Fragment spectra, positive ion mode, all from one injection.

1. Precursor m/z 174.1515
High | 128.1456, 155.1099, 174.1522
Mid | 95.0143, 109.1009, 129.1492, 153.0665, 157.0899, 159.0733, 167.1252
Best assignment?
Ion formula probably C9H20NO2+. Observed at 168 s.

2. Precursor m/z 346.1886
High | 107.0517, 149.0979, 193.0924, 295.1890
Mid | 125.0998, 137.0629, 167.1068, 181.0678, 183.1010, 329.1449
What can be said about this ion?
Ion formula probably C16H28NO7+. Another ion of the same compound would help confirm this. Observed at 151 s.

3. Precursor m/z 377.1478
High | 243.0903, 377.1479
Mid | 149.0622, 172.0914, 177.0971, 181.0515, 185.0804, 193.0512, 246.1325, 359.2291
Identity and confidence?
Tentatively Riboflavin, Cc1cc2nc3c(=O)[nH]c(=O)nc-3n(CC(O)C(O)C(O)CO)c2cc1C (C17H20N4O6, [M+H]+). Observed at 146 s.

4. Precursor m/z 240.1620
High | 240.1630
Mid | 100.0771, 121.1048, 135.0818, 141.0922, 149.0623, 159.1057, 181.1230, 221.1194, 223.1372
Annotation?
Ion formula probably C13H22NO3+. Observed at 192 s.

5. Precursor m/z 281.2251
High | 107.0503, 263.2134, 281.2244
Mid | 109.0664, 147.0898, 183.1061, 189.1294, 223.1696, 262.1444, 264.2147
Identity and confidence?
Mass differences fit H2O to 263.2134. Tentative formulas, best first: C16H29N2O2+ 0.56. If right, neutral C16H28N2O2, [M+H]+. If C16H29N2O2+: fragments: 263.2134 C16H27N2O+, 223.1696 C14H23O2+, 189.1294 C13H17O+, 109.0664 C7H9O+, 107.0503 C7H7O+. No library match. Observed at 218 s.

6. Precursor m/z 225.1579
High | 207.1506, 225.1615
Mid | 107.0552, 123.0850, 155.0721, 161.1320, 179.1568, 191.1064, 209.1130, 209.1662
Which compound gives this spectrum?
Formula: undetermined. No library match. Observed at 141 s.

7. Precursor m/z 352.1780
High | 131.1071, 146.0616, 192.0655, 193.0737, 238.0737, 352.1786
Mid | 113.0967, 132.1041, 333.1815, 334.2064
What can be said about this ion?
Tentative formulas, best first: C18H26NO6+ 0.61. If right, neutral C18H25NO6, [M+H]+. If C18H26NO6+: main product ions: 238.0737 C11H12NO5+, 193.0737 C7H13O6+, 192.0655 C10H10NO3+, 146.0616 C9H8NO+, 132.1041 C6H14NO2+, 131.1071 C7H15O2+, 113.0967 C7H13O+. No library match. Observed at 167 s.

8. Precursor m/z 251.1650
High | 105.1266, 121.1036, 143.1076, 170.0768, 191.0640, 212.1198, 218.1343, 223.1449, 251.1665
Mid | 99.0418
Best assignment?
Ion formula probably C15H23O3+. This scan alone may not settle the call. Much of the strong signal is not assigned to this ion. Observed at 201 s.

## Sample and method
Sample origin: Homo sapiens
Mass spectrometer: maXis
Study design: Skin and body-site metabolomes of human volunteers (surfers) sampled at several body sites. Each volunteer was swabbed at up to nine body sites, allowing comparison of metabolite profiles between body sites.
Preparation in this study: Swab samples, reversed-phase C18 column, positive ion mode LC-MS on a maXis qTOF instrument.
Method: C18 column, positive mode, maXis
Material: swab, mouth
Title: Surferbiome Morocco
